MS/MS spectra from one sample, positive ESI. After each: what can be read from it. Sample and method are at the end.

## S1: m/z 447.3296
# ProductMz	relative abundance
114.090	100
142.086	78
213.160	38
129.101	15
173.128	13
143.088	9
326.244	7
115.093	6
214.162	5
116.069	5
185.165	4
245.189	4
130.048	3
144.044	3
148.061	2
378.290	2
C25H43N4O3+; most likely C25H42N4O3 as [M+H]+. No structure assigned. A better scan would help confirm this. Observed at 6.8 min.
Annotated peaks: 213.160 C11H21N2O2+; 185.165 C10H21N2O+; 173.128 C8H17N2O2+; 142.086 C7H12NO2+; 114.090 C6H12NO+
Ranked candidates for C25H42N4O3 [M+H]+: CNC(C(=O)NC(C(=O)N(C)C(C(=O)NCCc1ccccc1)C(C)C)C(C)C)C(C)C: 0.36; CC(C)C(N)C(=O)N(C)C(C(=O)N(C)C(C(=O)NCCc1ccccc1)C(C)C)C(C)C (in silico): 0.04; not listed: 0.60

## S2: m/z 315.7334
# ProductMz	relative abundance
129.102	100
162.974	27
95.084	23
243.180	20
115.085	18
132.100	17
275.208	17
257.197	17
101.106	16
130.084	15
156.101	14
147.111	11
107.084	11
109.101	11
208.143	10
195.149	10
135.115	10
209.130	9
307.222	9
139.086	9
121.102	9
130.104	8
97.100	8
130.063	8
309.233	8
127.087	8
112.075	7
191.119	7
Small ions: 115.085 C5H11N2O+, 109.101 C8H13+, 101.106 C5H13N2+, 97.100 C7H13+. Observed at 6.7 min.

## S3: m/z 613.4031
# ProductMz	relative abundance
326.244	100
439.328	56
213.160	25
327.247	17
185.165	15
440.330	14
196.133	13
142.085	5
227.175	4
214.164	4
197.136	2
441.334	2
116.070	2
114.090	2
Ion formula probably C33H53N6O5+. Observed at 6.8 min.
Annotated peaks: 227.175 C12H23N2O2+; 213.160 C11H21N2O2+; 196.133 C11H18NO2+; 185.165 C10H21N2O+; 142.085 C7H12NO2+
Ranked candidates for C33H52N6O5 [M+H]+: CNC(C(=O)NC(C(=O)N(C)C(C(=O)N(C)C(C(=O)NCC(=O)c1c[nH]c2ccccc12)C(C)C)C(C)C)C(C)C)C(C)C (in silico): 0.12; not listed: 0.88

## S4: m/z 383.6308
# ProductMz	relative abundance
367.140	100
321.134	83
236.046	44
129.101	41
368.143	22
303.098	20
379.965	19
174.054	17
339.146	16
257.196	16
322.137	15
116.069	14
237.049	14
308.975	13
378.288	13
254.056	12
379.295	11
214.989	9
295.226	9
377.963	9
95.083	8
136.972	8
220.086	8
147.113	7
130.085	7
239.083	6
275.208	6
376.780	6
Small ions: 116.069 C5H10NO2+. Observed at 6.8 min.

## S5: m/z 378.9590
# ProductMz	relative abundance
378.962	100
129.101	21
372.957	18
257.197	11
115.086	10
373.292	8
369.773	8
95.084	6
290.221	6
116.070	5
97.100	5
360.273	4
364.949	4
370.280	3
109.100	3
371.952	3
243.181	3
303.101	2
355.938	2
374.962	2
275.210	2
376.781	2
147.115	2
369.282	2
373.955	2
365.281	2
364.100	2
Small ions: 116.070 C5H10NO2+, 115.086 C5H11N2O+, 97.100 C7H13+. Observed at 6.8 min.

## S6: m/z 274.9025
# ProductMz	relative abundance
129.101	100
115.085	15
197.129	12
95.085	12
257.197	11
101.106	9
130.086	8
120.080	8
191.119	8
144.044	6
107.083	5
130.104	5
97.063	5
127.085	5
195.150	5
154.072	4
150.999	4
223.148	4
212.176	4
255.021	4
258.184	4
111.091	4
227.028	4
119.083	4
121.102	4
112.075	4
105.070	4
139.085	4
No confident match or formula. Observed at 6.8 min.

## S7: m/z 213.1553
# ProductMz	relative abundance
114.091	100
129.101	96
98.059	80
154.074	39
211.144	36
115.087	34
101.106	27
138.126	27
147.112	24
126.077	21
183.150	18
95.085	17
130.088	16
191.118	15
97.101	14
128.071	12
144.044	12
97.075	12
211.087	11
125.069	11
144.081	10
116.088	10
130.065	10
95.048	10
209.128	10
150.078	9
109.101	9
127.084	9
Small ions: 101.106 C5H13N2+. Observed at 6.7 min.

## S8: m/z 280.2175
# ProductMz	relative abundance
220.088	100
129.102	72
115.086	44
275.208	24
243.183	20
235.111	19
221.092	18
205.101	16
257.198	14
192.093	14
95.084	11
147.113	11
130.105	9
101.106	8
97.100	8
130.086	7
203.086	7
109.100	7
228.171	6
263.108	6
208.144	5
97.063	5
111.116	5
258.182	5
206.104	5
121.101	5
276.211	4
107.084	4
Small ions: 101.106 C5H13N2+. Observed at 6.7 min.

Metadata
Sample origin: Photorhabdus or Xenorhabdus
Instrument: impact
Preparation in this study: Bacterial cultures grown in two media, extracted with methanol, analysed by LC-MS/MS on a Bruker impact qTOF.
This injection: method: Bruker impact qTOF LC-MS/MS; material: bacterial culture extract; extract: methanol
Study: PhotoXeno Thai screen
